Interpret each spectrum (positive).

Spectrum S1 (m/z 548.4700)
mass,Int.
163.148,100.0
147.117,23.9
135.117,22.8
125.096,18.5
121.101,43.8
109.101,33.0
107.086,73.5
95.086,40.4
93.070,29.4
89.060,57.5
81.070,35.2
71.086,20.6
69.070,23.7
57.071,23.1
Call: Fragments with one fitting formula: 163.148 C12H19+, 147.117 C11H15+, 125.096 C8H13O+, 109.101 C8H13+, 107.086 C8H11+, 95.086 C7H11+, 93.070 C7H9+, 89.060 C4H9O2+, 81.070 C6H9+, 71.086 C5H11+, 69.070 C5H9+, 57.071 C4H9+. Often a marker: 89.060 (polyethylene glycol unit); isomers are possible. RT = 480 s

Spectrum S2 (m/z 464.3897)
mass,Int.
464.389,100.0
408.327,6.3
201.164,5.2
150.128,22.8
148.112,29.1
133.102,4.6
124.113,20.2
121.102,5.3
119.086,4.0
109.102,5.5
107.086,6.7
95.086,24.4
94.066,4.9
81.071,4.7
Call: Fragments with one fitting formula: 150.128 C10H16N+, 148.112 C10H14N+, 124.113 C8H14N+, 119.086 C9H11+, 109.102 C8H13+, 107.086 C8H11+, 95.086 C7H11+, 94.066 C6H8N+, 81.071 C6H9+. RT = 470 s

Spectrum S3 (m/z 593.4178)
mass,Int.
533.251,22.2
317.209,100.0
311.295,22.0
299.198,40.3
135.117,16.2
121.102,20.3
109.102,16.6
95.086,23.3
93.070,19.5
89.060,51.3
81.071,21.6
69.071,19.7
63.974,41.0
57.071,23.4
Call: Fragments with one fitting formula: 109.102 C8H13+, 95.086 C7H11+, 93.070 C7H9+, 89.060 C4H9O2+, 81.071 C6H9+, 69.071 C5H9+. Often a marker: 89.060 (polyethylene glycol unit); isomers are possible. RT = 478 s

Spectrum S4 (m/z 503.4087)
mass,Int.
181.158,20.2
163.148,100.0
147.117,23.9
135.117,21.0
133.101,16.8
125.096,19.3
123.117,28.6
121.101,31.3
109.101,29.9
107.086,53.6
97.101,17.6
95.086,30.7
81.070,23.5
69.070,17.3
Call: Fragments with one fitting formula: 147.117 C11H15+, 125.096 C8H13O+, 123.117 C9H15+, 109.101 C8H13+, 107.086 C8H11+, 97.101 C7H13+, 95.086 C7H11+, 81.070 C6H9+, 69.070 C5H9+. RT = 479 s

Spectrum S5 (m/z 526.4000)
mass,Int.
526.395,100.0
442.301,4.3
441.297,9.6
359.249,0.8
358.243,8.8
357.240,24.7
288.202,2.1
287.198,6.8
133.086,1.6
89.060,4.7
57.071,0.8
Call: Fragments with one fitting formula: 89.060 C4H9O2+. Often a marker: 89.060 (polyethylene glycol unit); isomers are possible. RT = 479 s

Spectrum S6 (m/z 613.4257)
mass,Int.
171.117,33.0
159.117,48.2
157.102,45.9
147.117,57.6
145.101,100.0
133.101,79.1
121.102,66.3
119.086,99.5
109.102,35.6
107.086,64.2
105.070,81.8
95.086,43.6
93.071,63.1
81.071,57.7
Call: Fragments with one fitting formula: 171.117 C13H15+, 159.117 C12H15+, 157.102 C12H13+, 147.117 C11H15+, 145.101 C11H13+, 119.086 C9H11+, 109.102 C8H13+, 107.086 C8H11+, 105.070 C8H9+, 95.086 C7H11+, 93.071 C7H9+, 81.071 C6H9+. RT = 482 s

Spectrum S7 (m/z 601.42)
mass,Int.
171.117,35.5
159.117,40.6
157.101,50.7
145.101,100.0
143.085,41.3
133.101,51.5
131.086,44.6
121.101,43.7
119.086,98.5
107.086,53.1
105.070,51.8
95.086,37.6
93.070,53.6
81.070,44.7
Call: Fragments with one fitting formula: 171.117 C13H15+, 159.117 C12H15+, 157.101 C12H13+, 145.101 C11H13+, 143.085 C11H11+, 131.086 C10H11+, 119.086 C9H11+, 107.086 C8H11+, 105.070 C8H9+, 95.086 C7H11+, 93.070 C7H9+, 81.070 C6H9+. RT = 472 s

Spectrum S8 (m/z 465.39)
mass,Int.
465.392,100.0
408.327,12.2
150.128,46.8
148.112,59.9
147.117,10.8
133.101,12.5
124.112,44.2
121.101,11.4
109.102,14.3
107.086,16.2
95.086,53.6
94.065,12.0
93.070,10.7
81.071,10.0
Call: Fragments with one fitting formula: 150.128 C10H16N+, 148.112 C10H14N+, 147.117 C11H15+, 124.112 C8H14N+, 109.102 C8H13+, 107.086 C8H11+, 95.086 C7H11+, 94.065 C6H8N+, 93.070 C7H9+, 81.071 C6H9+. RT = 471 s

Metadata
Sample origin: Euphorbiaceae
MS platform: Q-Exactive Plus
Study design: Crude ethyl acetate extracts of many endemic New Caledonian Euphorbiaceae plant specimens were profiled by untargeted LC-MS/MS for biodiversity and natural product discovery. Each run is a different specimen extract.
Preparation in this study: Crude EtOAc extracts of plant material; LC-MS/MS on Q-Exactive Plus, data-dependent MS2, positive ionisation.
Run details: method: Q-Exactive Plus, ddMS2, positive mode; extract: ethyl acetate; material: plant crude extract; setting: New Caledonia
Project: New Caledonian Euphorbiaceae part2
